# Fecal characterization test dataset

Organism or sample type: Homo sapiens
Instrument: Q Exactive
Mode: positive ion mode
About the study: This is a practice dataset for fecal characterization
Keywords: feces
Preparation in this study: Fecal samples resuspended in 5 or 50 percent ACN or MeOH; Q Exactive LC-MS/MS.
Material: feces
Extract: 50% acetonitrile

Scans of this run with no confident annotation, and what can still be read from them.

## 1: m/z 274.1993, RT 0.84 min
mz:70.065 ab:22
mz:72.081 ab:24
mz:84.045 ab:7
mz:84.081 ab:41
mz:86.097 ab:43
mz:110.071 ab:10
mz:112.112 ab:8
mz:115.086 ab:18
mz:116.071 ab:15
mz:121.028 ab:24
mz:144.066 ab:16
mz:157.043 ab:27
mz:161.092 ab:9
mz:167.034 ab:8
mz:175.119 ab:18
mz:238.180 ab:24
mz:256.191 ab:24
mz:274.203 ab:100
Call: By mass alone: 112.112 C7H14N+, 110.071 C5H8N3+, 84.081 C5H10N+, 72.081 C4H10N+, 70.065 C4H8N+.

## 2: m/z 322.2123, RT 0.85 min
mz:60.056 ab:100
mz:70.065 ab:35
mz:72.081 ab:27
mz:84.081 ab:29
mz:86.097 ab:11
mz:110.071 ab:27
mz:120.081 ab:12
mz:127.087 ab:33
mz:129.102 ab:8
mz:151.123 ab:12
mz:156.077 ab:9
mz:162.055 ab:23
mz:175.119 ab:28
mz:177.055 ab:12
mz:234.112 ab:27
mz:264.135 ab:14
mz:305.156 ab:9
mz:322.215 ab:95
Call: Formula candidates: C17H28N3O3+ (87% of fragment height). If right, neutral C17H27N3O3, [M+H]+. By mass alone: 127.087 C6H11N2O+, 110.071 C5H8N3+, 84.081 C5H10N+, 72.081 C4H10N+, 70.065 C4H8N+.

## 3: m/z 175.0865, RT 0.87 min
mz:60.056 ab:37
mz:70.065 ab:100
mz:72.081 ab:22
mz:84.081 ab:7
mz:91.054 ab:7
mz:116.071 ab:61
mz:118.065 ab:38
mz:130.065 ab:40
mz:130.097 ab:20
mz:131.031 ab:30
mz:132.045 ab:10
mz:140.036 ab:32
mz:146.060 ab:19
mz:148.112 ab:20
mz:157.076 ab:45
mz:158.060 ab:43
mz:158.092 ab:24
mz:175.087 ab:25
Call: Tentatively 2-amino-1-(1H-indol-3-yl)ethanone, NCC(=O)c1c[nH]c2ccccc12 (C10H10N2O, [M+H]+).
Chance of each structure for C10H10N2O [M+H]+: 2-amino-1-(1H-indol-3-yl)ethanone, NCC(=O)c1c[nH]c2ccccc12: 0.63 | other: 0.37

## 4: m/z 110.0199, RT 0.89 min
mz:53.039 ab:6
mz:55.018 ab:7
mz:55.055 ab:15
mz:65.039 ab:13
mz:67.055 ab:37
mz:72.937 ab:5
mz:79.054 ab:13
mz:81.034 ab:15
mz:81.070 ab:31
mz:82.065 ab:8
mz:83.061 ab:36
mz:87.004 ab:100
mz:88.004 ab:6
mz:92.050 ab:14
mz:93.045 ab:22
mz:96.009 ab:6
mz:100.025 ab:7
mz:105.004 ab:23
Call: By mass alone: 65.039 C5H5+, 55.018 C3H3O+.

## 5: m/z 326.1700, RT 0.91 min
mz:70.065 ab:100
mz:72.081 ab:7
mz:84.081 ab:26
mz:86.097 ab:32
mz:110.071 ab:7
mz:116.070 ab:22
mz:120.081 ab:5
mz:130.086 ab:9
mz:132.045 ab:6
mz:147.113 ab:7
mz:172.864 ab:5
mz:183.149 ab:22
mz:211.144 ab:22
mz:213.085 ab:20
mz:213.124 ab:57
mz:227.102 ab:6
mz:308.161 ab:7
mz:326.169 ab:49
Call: Formula candidates: C15H24N3O5+ (86% of fragment height). If right, neutral C15H23N3O5, [M+H]+. By mass alone: 130.086 C6H12NO2+, 116.070 C5H10NO2+, 86.097 C5H12N+, 84.081 C5H10N+, 70.065 C4H8N+.

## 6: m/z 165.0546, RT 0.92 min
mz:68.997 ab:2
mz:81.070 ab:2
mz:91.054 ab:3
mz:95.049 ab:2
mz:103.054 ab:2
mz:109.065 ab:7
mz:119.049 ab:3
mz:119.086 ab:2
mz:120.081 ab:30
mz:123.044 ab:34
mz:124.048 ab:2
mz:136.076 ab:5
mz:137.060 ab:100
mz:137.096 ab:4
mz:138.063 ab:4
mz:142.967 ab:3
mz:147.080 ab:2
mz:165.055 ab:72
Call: Precursor loses CO to 137.060, C2H2O to 123.044. By mass alone: 123.044 C7H7O2+, 109.065 C7H9O+.

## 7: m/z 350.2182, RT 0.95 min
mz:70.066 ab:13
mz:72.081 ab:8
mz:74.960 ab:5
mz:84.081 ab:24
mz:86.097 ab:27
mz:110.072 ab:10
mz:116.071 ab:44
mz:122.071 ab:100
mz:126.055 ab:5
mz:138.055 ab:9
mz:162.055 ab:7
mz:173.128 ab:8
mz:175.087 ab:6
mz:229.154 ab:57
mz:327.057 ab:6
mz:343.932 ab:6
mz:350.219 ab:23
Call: Tentative composition C17H28N5O3+. Another ion of the same compound would help confirm this.

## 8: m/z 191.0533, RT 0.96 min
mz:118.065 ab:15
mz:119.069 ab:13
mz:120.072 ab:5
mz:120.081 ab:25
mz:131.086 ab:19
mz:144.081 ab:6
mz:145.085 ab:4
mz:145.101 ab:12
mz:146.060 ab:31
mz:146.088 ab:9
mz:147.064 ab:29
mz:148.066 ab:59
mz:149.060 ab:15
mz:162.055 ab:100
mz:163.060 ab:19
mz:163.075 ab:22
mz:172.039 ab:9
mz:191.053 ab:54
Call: Precursor loses CO2 to 147.064. By mass alone: 131.086 C10H11+.
